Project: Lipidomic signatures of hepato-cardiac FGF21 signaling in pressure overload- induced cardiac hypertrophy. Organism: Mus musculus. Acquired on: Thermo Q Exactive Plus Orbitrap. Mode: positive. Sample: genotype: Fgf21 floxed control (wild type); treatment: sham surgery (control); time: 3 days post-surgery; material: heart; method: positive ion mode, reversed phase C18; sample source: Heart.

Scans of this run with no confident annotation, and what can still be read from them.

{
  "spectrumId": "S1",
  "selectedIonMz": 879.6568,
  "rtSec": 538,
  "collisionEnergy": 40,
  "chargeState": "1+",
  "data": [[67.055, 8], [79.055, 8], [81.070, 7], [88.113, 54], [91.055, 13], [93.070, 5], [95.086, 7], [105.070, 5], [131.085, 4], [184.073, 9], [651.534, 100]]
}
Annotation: Best ion formula, uncertain: C50H92N2O8P+. Another ion of the same compound would help confirm this. (p = 0.79).
Peak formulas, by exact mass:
  m/z 184.073 C5H15NO4P+
  m/z 131.085 C10H11+
  m/z 105.070 C8H9+
  m/z 95.086 C7H11+
  m/z 93.070 C7H9+
  m/z 91.055 C7H7+
  m/z 88.113 C5H14N+
  m/z 81.070 C6H9+
  m/z 79.055 C6H7+
  m/z 67.055 C5H7+

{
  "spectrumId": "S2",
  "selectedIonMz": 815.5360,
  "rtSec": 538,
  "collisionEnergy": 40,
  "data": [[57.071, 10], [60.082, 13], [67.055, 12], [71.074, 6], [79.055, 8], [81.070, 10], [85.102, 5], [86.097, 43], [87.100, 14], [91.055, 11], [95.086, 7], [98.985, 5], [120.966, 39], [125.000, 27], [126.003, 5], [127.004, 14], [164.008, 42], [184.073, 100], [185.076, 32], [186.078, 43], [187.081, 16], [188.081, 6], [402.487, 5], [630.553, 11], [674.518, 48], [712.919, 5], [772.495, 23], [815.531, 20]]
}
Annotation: Best ion formula, uncertain: C45H78NNaO8P+. Class: Glycerophospholipids. The selected precursor is its M+1 isotope peak. (p = 0.87)

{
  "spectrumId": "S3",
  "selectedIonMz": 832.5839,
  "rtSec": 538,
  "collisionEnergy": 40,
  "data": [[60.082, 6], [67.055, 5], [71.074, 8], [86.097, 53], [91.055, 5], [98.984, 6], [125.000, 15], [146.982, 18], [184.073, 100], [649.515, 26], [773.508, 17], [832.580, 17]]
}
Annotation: Best ion formula, uncertain: C46H84NNaO8P+. Class: Glycerophospholipids. (p = 0.57).
Peak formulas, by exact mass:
  m/z 832.580 precursor
  m/z 773.508 C43H75NaO8P+ (loss of C3H9N)
  m/z 146.982 C2H5NaO4P+
  m/z 91.055 C7H7+
  m/z 86.097 C5H12N+
  m/z 67.055 C5H7+
  m/z 60.082 C3H10N+

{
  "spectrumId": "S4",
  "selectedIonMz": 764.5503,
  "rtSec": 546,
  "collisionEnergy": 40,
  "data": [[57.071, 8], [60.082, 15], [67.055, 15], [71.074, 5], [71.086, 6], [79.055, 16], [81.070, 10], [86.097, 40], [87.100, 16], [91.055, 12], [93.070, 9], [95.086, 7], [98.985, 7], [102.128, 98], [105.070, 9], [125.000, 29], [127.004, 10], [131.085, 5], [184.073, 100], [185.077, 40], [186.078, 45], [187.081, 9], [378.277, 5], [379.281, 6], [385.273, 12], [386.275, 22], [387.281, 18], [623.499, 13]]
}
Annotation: By mass alone: 131.085 C10H11+, 127.004 C5H3O4+, 105.070 C8H9+, 102.128 C6H16N+, 95.086 C7H11+, 93.070 C7H9+, 91.055 C7H7+, 86.097 C5H12N+, 81.070 C6H9+, 79.055 C6H7+, 71.086 C5H11+, 67.055 C5H7+, 60.082 C3H10N+, 57.071 C4H9+.

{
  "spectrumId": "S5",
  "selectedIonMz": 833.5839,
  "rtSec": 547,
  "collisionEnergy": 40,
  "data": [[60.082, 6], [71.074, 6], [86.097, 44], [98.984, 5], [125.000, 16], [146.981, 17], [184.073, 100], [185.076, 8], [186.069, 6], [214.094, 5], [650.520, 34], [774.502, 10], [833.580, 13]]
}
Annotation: By mass alone: 86.097 C5H12N+, 60.082 C3H10N+.

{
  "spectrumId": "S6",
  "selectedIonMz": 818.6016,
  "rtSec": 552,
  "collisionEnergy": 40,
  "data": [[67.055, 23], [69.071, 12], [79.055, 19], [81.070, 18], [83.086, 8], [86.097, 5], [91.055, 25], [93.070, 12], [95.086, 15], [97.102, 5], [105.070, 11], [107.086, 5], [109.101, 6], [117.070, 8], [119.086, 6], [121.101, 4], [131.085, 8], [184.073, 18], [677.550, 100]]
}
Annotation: Probably PC O-40:7, C48H84NO7P, as [M+H]+. A better scan would help confirm this. (p = 0.84) The spectrum may be mixed.
Peak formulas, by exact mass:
  m/z 184.073 C5H15NO4P+
  m/z 131.085 C10H11+
  m/z 121.101 C9H13+
  m/z 119.086 C9H11+
  m/z 117.070 C9H9+
  m/z 109.101 C8H13+
  m/z 107.086 C8H11+
  m/z 105.070 C8H9+
  m/z 97.102 C7H13+
  m/z 95.086 C7H11+
  m/z 93.070 C7H9+
  m/z 91.055 C7H7+
  m/z 86.097 C5H12N+
  m/z 83.086 C6H11+
  m/z 81.070 C6H9+
  m/z 79.055 C6H7+
  m/z 69.071 C5H9+
  m/z 67.055 C5H7+

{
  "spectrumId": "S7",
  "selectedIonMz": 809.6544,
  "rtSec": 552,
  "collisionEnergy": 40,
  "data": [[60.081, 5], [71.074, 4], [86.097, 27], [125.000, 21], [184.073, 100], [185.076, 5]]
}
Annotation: By mass alone: 86.097 C5H12N+, 60.081 C3H10N+.

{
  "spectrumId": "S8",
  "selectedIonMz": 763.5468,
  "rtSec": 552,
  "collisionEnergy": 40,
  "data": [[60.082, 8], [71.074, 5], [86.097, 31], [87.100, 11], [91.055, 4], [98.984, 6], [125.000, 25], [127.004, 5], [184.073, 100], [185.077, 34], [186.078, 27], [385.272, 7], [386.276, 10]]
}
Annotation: By mass alone: 127.004 C5H3O4+, 86.097 C5H12N+, 60.082 C3H10N+. The spectrum may be mixed.

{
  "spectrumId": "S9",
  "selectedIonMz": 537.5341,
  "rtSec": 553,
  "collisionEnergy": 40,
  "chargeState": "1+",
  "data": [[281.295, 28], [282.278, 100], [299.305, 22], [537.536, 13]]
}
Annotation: [M+H]+ of C34H68N2O2; a weak lead is N-[2-(hexadecanoylamino)ethyl]hexadecanamide, CCCCCCCCCCCCCCCC(=O)NCCNC(=O)CCCCCCCCCCCCCCC or something close to it. Class: Fatty Acyls. (p = 0.51).
Possible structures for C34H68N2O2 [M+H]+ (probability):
  N-[2-(hexadecanoylamino)ethyl]hexadecanamide, CCCCCCCCCCCCCCCC(=O)NCCNC(=O)CCCCCCCCCCCCCCC, p=47%
  2-hexyl-N-[2-(2-hexyldecanoylamino)ethyl]decanamide, CCCCCCCCC(CCCCCC)C(=O)NCCNC(=O)C(CCCCCC)CCCCCCCC, p=4%
  other, p=49%
Peak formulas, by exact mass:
  m/z 537.536 precursor
  m/z 299.305 C18H39N2O+
  m/z 282.278 C18H36NO+
  m/z 281.295 C18H37N2+

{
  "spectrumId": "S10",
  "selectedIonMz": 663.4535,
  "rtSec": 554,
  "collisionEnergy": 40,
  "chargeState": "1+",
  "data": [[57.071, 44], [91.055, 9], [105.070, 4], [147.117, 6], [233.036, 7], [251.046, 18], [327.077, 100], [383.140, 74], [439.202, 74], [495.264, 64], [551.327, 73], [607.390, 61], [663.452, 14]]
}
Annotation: By mass alone: 147.117 C11H15+, 91.055 C7H7+, 57.071 C4H9+.

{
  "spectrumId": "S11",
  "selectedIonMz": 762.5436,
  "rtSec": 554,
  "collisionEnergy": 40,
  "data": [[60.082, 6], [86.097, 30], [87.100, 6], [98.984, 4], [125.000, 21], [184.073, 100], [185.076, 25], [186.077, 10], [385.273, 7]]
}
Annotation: A weak lead: PC O-36:7, C44H76NO7P, [M+H]+. (p = 0.61) The spectrum may be mixed.
Peak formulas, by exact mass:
  m/z 184.073 C5H15NO4P+
  m/z 125.000 C2H6O4P+
  m/z 98.984 H4O4P+
  m/z 86.097 C5H12N+
  m/z 60.082 C3H10N+

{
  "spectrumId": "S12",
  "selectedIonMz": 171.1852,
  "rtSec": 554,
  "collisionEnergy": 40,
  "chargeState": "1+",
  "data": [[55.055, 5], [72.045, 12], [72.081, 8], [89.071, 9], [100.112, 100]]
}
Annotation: Likely formula C10H22N2 ([M+H]+, ion C10H23N2+). (p = 0.89).
Peak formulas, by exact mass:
  m/z 100.112 C6H14N+ (loss of C4H9N)
  m/z 72.081 C4H10N+ (loss of C6H13N)
  m/z 55.055 C4H7+ (loss of C6H16N2)

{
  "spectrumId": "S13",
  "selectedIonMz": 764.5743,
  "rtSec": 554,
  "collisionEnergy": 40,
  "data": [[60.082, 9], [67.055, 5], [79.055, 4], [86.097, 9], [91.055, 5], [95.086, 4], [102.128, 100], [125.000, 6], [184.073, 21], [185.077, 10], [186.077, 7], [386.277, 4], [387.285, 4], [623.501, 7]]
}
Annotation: By mass alone: 102.128 C6H16N+, 91.055 C7H7+, 86.097 C5H12N+, 67.055 C5H7+, 60.082 C3H10N+.

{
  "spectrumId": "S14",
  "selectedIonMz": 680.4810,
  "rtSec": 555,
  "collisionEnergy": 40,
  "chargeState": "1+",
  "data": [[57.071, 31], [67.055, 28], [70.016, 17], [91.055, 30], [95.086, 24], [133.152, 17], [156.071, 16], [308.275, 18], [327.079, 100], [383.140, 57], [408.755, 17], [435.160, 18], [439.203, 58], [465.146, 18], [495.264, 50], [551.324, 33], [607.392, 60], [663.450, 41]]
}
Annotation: Best ion formula, uncertain: C42H67NO4P+. Class: Organic phosphoric acids and derivatives. (p = 0.50).
Possible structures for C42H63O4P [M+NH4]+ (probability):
  Tris(2,4-di-tert-butylphenyl)phosphate, CC(C)(C)c1ccc(OP(=O)(Oc2ccc(C(C)(C)C)cc2C(C)(C)C)Oc2ccc(C(C)(C)C)cc2C(C)(C)C)c(C(C)(C)C)c1, p=19%
  tris[4-(2,4,4-trimethylpentan-2-yl)phenyl] phosphate, CC(C)(C)CC(C)(C)c1ccc(OP(=O)(Oc2ccc(C(C)(C)CC(C)(C)C)cc2)Oc2ccc(C(C)(C)CC(C)(C)C)cc2)cc1, p=4%
  tris(3,5-ditert-butylphenyl) phosphate, CC(C)(C)c1cc(OP(=O)(Oc2cc(C(C)(C)C)cc(C(C)(C)C)c2)Oc2cc(C(C)(C)C)cc(C(C)(C)C)c2)cc(C(C)(C)C)c1, p=3%
  other, p=74%
Peak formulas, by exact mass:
  m/z 607.392 C38H56O4P+ (loss of C4H11N)
  m/z 495.264 C30H40O4P+ (loss of C12H27N)
  m/z 439.203 C26H32O4P+
  m/z 383.140 C22H24O4P+
  m/z 327.079 C18H16O4P+
  m/z 95.086 C7H11+
  m/z 91.055 C7H7+
  m/z 67.055 C5H7+
  m/z 57.071 C4H9+

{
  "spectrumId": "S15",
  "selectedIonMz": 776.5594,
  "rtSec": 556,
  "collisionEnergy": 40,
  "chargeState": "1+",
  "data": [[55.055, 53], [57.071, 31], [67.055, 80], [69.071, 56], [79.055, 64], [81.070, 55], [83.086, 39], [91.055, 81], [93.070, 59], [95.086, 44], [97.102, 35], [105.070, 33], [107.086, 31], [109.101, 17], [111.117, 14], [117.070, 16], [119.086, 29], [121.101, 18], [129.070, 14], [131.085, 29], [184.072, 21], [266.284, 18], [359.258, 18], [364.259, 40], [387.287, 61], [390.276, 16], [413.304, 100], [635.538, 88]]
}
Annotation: Best ion formula, uncertain: C45H79NO7P+. (p = 0.75).
Peak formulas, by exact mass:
  m/z 390.276 C20H41NO4P+
  m/z 359.258 C23H35O3+
  m/z 266.284 C18H36N+
  m/z 131.085 C10H11+
  m/z 129.070 C10H9+
  m/z 121.101 C9H13+
  m/z 119.086 C9H11+
  m/z 117.070 C9H9+
  m/z 111.117 C8H15+
  m/z 109.101 C8H13+
  m/z 107.086 C8H11+
  m/z 105.070 C8H9+
  m/z 97.102 C7H13+
  m/z 95.086 C7H11+
  m/z 93.070 C7H9+
  m/z 91.055 C7H7+
  m/z 83.086 C6H11+
  m/z 81.070 C6H9+
  m/z 79.055 C6H7+
  m/z 69.071 C5H9+
  m/z 67.055 C5H7+
  m/z 57.071 C4H9+
  m/z 55.055 C4H7+

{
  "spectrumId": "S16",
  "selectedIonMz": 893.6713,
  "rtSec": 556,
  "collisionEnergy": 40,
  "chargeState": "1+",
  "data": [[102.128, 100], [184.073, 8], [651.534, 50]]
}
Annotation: Best ion formula, uncertain: C51H94N2O8P+.
Peak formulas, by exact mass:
  m/z 184.073 C5H15NO4P+
  m/z 102.128 C6H16N+

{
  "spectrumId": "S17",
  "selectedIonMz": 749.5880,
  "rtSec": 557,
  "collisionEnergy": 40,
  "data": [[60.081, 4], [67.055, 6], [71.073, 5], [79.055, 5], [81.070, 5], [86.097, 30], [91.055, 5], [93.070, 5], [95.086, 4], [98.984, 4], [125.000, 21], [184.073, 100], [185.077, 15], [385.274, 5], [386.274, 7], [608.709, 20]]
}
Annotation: [M+H]+ of PC 33:0, C41H82NO8P. The selected precursor is its M+1 isotope peak. (p = 0.92)

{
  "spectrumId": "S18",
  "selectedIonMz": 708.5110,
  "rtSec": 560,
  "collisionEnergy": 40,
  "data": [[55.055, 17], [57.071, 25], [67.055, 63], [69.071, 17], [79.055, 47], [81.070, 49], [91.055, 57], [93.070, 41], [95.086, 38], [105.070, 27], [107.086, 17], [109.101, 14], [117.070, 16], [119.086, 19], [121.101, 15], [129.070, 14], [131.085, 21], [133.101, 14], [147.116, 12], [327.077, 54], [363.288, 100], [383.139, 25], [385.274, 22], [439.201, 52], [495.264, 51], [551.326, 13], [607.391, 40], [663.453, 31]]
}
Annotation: Precursor loses C2H7N to 663.453. By mass alone: 133.101 C10H13+, 131.085 C10H11+, 129.070 C10H9+, 121.101 C9H13+, 119.086 C9H11+, 117.070 C9H9+, 109.101 C8H13+, 107.086 C8H11+, 105.070 C8H9+, 95.086 C7H11+, 93.070 C7H9+, 91.055 C7H7+, 81.070 C6H9+, 79.055 C6H7+, 69.071 C5H9+, 67.055 C5H7+, 57.071 C4H9+, 55.055 C4H7+. The spectrum may be mixed.

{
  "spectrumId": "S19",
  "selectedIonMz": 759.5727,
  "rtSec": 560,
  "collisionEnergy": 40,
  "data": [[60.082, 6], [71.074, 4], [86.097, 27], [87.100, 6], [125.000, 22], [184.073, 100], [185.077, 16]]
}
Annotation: [M+H]+ of PC 34:2, C42H80NO8P. The selected precursor is its M+1 isotope peak. (p = 0.93)
